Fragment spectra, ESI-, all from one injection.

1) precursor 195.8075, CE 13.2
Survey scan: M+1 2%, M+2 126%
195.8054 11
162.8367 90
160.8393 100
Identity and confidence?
Likely inorganic or metal-containing ion. Retention time: 13.7 min.

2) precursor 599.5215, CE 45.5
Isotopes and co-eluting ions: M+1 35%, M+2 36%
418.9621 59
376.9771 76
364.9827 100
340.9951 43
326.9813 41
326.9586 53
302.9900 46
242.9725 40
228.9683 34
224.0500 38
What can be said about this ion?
Best ion formula, uncertain: C36H71O6-. Much of the strong signal is not assigned to this ion. Retention time: 13.6 min.

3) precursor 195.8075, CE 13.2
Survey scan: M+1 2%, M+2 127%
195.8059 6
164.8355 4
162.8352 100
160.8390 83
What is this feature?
Likely inorganic or metal-containing ion. Retention time: 13.6 min.

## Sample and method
Species: Homo sapiens
Acquired on: Agilent 6550 QTOF
Method: RPLC negative mode
Material: follicular fluid
Run details: fertility status: Control; sample source: Follicular fluid
Dataset: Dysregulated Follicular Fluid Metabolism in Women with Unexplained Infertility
